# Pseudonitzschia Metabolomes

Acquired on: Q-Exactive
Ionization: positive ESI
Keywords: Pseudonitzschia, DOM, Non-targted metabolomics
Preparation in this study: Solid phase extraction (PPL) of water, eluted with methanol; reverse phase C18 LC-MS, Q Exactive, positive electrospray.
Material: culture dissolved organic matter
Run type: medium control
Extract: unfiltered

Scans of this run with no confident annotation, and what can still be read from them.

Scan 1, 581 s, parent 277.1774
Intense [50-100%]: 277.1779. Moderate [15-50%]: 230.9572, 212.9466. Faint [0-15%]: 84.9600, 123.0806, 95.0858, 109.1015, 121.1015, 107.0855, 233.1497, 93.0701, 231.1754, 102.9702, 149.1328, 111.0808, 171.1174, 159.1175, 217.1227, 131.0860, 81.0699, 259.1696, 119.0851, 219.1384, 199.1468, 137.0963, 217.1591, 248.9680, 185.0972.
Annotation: By mass alone: 149.1328 C11H17+, 137.0963 C9H13O+, 123.0806 C8H11O+, 121.1015 C9H13+, 111.0808 C7H11O+, 109.1015 C8H13+, 107.0855 C8H11+, 95.0858 C7H11+, 93.0701 C7H9+, 81.0699 C6H9+. No formula scored well. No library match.

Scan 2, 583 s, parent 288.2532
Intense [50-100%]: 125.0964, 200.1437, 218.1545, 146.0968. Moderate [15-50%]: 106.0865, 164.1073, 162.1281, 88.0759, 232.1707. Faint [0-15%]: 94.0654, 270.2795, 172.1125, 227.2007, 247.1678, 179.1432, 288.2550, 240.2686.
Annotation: By mass alone: 106.0865 C4H12NO2+, 88.0759 C4H10NO+. No formula scored well. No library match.

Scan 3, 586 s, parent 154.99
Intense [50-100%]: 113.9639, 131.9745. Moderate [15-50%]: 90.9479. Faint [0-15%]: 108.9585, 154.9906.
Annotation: Likely iron adduct ion: FeC4H7N2O+.

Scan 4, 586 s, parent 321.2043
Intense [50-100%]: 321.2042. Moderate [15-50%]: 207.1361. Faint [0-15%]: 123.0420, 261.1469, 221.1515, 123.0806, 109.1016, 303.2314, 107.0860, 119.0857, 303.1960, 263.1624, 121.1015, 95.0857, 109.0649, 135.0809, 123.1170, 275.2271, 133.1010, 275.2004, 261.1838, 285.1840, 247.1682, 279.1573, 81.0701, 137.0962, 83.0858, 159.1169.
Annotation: By mass alone: 159.1169 C12H15+, 137.0962 C9H13O+, 133.1010 C10H13+, 123.1170 C9H15+, 123.0806 C8H11O+, 121.1015 C9H13+, 119.0857 C9H11+, 109.1016 C8H13+, 109.0649 C7H9O+, 107.0860 C8H11+, 95.0857 C7H11+, 83.0858 C6H11+, 81.0701 C6H9+. No formula scored well. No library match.

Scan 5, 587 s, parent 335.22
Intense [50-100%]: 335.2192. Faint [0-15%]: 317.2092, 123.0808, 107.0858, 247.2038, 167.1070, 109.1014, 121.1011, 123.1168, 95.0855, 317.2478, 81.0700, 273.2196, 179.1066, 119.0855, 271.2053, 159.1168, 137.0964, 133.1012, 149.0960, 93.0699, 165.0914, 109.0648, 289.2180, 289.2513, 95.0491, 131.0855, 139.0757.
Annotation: By mass alone: 167.1070 C10H15O2+, 159.1168 C12H15+, 149.0960 C10H13O+, 139.0757 C8H11O2+, 137.0964 C9H13O+, 133.1012 C10H13+, 131.0855 C10H11+, 123.1168 C9H15+, 123.0808 C8H11O+, 121.1011 C9H13+, 119.0855 C9H11+, 109.1014 C8H13+, 109.0648 C7H9O+, 107.0858 C8H11+, 95.0855 C7H11+, 95.0491 C6H7O+, 93.0699 C7H9+, 81.0700 C6H9+. No formula scored well. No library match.

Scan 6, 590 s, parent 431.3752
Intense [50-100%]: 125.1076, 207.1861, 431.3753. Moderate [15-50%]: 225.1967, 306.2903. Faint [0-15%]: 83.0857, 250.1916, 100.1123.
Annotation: By mass alone: 125.1076 C7H13N2+, 100.1123 C6H14N+, 83.0857 C6H11+. No formula scored well. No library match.

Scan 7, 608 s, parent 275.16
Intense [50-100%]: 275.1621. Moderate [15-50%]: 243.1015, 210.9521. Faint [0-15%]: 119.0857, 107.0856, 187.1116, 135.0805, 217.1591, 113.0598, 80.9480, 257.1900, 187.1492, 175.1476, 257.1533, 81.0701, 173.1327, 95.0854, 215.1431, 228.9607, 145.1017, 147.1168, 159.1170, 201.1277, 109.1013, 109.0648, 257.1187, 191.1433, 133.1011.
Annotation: By mass alone: 147.1168 C11H15+, 145.1017 C11H13+, 135.0805 C9H11O+, 133.1011 C10H13+, 119.0857 C9H11+, 113.0598 C6H9O2+, 109.1013 C8H13+, 109.0648 C7H9O+, 107.0856 C8H11+, 95.0854 C7H11+, 81.0701 C6H9+. No formula scored well. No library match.

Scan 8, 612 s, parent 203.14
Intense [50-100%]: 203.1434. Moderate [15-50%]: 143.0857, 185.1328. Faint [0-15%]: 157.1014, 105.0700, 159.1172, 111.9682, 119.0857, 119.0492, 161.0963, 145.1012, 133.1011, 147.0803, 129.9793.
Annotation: By mass alone: 157.1014 C12H13+, 145.1012 C11H13+, 143.0857 C11H11+, 133.1011 C10H13+. No formula scored well. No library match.

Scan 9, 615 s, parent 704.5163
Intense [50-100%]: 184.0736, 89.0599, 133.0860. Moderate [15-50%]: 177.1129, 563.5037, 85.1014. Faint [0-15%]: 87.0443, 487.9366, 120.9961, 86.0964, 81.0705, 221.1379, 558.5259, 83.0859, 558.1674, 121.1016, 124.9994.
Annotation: By mass alone: 133.0860 C6H13O3+, 89.0599 C4H9O2+, 87.0443 C4H7O2+, 86.0964 C5H12N+, 85.1014 C6H13+, 83.0859 C6H11+, 81.0705 C6H9+. No formula scored well. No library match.

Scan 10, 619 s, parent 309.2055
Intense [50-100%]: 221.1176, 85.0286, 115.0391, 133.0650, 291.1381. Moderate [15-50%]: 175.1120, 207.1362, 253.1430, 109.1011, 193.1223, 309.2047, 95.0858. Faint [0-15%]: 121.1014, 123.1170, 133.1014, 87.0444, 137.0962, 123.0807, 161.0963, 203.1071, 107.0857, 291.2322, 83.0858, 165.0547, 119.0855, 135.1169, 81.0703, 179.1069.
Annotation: By mass alone: 137.0962 C9H13O+, 133.1014 C10H13+, 123.1170 C9H15+, 123.0807 C8H11O+, 121.1014 C9H13+, 119.0855 C9H11+, 115.0391 C5H7O3+, 109.1011 C8H13+, 107.0857 C8H11+, 95.0858 C7H11+, 87.0444 C4H7O2+, 85.0286 C4H5O2+, 83.0858 C6H11+. No formula scored well. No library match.

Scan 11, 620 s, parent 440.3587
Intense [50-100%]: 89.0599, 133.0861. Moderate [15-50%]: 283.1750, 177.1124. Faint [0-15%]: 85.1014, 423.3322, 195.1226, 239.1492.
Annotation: By mass alone: 133.0861 C6H13O3+, 89.0599 C4H9O2+, 85.1014 C6H13+. No formula scored well. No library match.

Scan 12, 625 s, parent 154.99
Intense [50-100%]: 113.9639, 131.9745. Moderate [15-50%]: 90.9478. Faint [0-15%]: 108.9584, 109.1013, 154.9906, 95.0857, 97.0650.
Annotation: Likely iron adduct ion: FeC4H7N2O+.

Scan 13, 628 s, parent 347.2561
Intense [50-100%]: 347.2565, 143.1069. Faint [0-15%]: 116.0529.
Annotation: By mass alone: 143.1069 C8H15O2+. No formula scored well. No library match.

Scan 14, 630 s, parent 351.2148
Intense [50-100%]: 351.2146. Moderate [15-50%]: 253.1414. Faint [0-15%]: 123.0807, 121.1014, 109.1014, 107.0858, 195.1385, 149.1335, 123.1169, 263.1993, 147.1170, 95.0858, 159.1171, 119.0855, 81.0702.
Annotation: By mass alone: 123.1169 C9H15+, 123.0807 C8H11O+, 121.1014 C9H13+, 109.1014 C8H13+, 107.0858 C8H11+. No formula scored well. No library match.

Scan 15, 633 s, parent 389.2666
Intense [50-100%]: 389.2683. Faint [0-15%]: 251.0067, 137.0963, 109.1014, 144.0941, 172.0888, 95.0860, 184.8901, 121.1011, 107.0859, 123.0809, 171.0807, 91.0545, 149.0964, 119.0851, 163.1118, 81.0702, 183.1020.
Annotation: By mass alone: 137.0963 C9H13O+, 123.0809 C8H11O+, 121.1011 C9H13+, 109.1014 C8H13+, 107.0859 C8H11+, 95.0860 C7H11+, 91.0545 C7H7+. No formula scored well. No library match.

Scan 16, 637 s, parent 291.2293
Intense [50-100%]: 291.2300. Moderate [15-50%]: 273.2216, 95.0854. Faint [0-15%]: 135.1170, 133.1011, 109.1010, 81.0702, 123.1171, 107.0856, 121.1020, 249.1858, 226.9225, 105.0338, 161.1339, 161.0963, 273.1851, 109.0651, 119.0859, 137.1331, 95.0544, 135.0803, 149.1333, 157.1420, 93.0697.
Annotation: By mass alone: 137.1331 C10H17+, 123.1171 C9H15+, 109.1010 C8H13+, 95.0854 C7H11+, 81.0702 C6H9+. No formula scored well. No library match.

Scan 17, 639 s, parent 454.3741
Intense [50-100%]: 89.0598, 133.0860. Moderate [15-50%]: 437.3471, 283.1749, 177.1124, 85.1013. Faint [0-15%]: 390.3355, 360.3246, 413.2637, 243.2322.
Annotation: By mass alone: 133.0860 C6H13O3+, 89.0598 C4H9O2+, 85.1013 C6H13+. No formula scored well. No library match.

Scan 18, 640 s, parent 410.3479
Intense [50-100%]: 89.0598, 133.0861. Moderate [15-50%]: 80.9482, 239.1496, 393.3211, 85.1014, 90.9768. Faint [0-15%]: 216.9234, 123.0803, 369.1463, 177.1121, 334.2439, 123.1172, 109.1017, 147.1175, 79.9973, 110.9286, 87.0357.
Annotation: By mass alone: 147.1175 C11H15+, 133.0861 C6H13O3+, 123.1172 C9H15+, 123.0803 C8H11O+, 109.1017 C8H13+, 89.0598 C4H9O2+, 85.1014 C6H13+. No formula scored well. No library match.

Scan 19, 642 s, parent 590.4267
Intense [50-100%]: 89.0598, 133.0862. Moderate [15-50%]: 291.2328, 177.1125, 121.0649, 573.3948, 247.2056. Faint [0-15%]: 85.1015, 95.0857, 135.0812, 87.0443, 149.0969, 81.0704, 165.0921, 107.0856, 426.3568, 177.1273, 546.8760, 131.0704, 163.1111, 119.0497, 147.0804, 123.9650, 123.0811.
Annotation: By mass alone: 133.0862 C6H13O3+, 131.0704 C6H11O3+, 121.0649 C8H9O+, 107.0856 C8H11+, 95.0857 C7H11+, 89.0598 C4H9O2+, 87.0443 C4H7O2+, 85.1015 C6H13+, 81.0704 C6H9+. No formula scored well. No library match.
